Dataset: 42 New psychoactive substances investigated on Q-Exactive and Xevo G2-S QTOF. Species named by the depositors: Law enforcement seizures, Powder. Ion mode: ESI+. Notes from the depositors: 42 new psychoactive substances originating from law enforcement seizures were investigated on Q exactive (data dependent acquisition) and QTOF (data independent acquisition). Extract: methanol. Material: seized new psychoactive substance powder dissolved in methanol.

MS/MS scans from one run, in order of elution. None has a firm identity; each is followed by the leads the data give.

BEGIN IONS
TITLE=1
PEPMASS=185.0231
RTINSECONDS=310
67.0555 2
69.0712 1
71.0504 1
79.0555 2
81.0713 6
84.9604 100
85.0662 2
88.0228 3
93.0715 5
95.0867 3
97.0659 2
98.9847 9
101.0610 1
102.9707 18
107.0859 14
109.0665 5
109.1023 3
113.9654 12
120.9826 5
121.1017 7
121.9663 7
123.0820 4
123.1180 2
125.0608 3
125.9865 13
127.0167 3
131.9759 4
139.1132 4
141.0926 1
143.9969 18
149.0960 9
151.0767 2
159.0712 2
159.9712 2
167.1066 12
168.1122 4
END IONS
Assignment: Probably not a sample metabolite as such: calcium adduct ion, CaC6H8N3Na+.

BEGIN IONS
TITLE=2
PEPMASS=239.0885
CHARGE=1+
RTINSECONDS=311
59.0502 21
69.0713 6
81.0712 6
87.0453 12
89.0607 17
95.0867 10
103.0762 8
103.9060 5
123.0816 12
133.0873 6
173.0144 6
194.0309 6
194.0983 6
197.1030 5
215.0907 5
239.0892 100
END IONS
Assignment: Tentatively Lactone G (AA-DEG), O=C1CCCCC(=O)OCCOCCO1 (C10H16O5, [M+Na]+). Another ion of the same compound would help confirm this.
Peaks:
59.0502 C3H7O+ (C7H9NaO4 lost)
89.0607 C4H9O2+ (C6H7NaO3 lost)
95.0867 C7H11+ (C3H5NaO5 lost)
103.0762 C5H11O2+ (C5H5NaO3 lost)
123.0816 C8H11O+ (C2H5NaO4 lost)
239.0892 C10H16NaO5+ (precursor)

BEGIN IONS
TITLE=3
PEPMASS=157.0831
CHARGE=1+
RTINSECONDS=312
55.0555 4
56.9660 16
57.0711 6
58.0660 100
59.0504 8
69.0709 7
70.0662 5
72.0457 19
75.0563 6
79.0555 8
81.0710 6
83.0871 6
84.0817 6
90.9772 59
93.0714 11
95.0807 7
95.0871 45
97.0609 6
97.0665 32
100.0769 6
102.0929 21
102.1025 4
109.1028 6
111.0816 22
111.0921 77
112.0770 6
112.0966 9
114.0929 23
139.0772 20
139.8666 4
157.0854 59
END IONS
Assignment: By mass alone: 111.0921 C6H11N2+. No formula scored well. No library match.

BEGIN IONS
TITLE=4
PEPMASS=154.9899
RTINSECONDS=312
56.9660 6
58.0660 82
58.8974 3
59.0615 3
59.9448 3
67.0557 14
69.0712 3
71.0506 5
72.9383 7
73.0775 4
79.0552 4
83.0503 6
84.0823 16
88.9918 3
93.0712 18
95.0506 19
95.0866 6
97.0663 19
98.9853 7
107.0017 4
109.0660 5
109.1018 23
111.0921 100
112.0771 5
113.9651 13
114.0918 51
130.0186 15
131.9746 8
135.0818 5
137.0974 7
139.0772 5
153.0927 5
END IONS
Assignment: No formula scored well. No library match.

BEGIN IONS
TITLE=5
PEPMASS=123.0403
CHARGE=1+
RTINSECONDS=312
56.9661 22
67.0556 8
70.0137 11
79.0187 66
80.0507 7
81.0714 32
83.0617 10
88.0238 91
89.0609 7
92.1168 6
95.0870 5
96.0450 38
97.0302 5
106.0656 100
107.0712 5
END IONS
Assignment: No formula scored well. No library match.

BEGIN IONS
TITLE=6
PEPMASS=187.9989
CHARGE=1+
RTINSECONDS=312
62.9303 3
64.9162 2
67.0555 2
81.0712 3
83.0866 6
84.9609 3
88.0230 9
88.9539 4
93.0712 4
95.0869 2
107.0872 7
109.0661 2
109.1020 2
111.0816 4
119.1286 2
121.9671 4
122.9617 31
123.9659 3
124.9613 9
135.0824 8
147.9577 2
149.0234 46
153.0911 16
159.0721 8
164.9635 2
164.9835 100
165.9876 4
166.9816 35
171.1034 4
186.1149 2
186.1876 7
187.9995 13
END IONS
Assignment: Reads as inorganic or metal-containing ion.

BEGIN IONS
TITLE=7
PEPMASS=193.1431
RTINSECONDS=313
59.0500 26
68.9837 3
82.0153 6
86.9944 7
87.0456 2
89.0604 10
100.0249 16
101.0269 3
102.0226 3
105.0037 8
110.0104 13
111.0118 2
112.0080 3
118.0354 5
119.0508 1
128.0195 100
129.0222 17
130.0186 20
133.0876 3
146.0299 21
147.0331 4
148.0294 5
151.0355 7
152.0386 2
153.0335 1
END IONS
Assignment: By mass alone: 89.0604 C4H9O2+, 59.0500 C3H7O+. No formula scored well. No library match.

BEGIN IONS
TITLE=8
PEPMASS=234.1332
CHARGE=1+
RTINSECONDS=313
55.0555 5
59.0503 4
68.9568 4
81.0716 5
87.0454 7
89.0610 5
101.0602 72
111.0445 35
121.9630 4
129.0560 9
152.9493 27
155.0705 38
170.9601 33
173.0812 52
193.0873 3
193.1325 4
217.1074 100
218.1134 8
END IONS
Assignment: Tentatively Lactone G (AA-DEG), O=C1CCCCC(=O)OCCOCCO1 (C10H16O5, [M+NH4]+).
Ranked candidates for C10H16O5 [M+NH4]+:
Lactone G (AA-DEG), O=C1CCCCC(=O)OCCOCCO1: 0.63
something else: 0.37
Peaks:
101.0602 C5H9O2+ (C5H11NO3 lost)
111.0445 C6H7O2+ (C4H13NO3 lost)
155.0705 C8H11O3+ (C2H9NO2 lost)
173.0812 C8H13O4+ (C2H7NO lost)
217.1074 C10H17O5+ (NH3 lost)

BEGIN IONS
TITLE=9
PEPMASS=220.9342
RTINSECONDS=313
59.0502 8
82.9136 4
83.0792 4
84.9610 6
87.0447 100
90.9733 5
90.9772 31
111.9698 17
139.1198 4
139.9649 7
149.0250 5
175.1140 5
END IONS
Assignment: No formula scored well. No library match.

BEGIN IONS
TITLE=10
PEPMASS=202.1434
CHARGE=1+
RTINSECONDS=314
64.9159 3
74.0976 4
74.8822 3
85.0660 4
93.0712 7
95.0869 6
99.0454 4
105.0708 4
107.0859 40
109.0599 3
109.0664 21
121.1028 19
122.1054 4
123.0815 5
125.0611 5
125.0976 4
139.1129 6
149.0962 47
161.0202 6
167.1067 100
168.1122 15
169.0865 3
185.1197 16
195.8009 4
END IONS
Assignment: Tentative composition C10H20NO3+. The call may need more than this one scan.
Peaks:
107.0859 C8H11+ (C2H9NO3 lost)
123.0815 C8H11O+ (C2H9NO2 lost)
139.1129 C9H15O+ (CH5NO2 lost)
149.0962 C10H13O+ (2 H2O + NH3 lost)
167.1067 C10H15O2+ (H2O + NH3 lost)

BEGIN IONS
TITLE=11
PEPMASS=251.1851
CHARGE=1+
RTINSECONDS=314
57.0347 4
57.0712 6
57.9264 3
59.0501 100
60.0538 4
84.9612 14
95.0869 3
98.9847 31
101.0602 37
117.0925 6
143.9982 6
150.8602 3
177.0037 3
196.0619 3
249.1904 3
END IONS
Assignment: Tentative composition C12H27O5+. The call may need more than this one scan.
Ranked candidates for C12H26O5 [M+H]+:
Tetrapropylene glycol, CC(O)COC(C)COC(C)COC(C)CO: 0.06
3-[3-[3-(3-hydroxypropoxy)propoxy]propoxy]propan-1-ol, OCCCOCCCOCCCOCCCO: 0.05
CC(O)COCC(C)OC(C)COCC(C)O: 0.03
something else: 0.86
Peaks:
59.0501 C3H7O+ (C9H20O4 lost)
101.0602 C5H9O2+ (C7H18O3 lost)

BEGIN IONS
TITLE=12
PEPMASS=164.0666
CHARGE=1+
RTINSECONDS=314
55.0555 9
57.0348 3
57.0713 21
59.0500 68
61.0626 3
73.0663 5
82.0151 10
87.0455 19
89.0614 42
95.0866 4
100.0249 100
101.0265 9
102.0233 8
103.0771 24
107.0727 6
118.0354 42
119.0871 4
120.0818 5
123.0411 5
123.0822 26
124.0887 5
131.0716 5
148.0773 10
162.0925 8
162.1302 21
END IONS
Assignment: Probably not a sample metabolite as such: magnesium adduct ion, MgC6H10N3O+. A better scan would help confirm this.

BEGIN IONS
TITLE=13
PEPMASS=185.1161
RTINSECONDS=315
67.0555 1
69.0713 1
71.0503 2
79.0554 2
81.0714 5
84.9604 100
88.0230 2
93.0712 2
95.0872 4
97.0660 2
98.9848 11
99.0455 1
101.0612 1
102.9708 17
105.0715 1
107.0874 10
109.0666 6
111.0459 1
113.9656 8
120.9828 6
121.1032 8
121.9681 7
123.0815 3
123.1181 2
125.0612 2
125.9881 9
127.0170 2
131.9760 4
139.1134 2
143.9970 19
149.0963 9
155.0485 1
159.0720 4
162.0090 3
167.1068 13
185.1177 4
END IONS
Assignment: Tentative composition C10H17O3+. Another ion of the same compound would help confirm this. Some main peaks are unassigned, so the spectrum may be mixed.

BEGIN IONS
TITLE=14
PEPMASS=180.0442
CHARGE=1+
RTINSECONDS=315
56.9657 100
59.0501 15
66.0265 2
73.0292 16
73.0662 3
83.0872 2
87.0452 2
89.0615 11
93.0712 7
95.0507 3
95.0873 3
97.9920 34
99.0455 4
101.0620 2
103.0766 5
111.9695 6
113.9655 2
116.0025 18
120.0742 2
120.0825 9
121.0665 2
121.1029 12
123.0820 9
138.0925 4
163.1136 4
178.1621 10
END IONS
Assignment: Probably not a sample metabolite as such: calcium adduct ion, CaC6H10N3O+.

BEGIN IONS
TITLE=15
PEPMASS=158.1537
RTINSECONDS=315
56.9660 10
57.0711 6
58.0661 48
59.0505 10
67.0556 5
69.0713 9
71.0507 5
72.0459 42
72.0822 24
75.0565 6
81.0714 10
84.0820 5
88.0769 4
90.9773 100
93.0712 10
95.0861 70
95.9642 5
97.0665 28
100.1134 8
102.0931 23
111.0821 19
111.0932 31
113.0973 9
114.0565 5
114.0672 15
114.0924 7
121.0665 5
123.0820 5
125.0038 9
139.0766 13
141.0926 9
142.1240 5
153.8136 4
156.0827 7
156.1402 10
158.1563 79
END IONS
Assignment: By mass alone: 114.0924 C6H12NO+, 113.0973 C7H13O+, 58.0661 C3H8N+. No formula scored well. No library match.

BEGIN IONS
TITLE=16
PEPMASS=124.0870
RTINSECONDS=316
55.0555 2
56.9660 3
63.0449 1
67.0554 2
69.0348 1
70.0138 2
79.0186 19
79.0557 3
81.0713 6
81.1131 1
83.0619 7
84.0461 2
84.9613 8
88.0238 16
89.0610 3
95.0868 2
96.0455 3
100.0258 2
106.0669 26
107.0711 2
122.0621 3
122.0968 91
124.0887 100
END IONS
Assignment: No formula scored well. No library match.
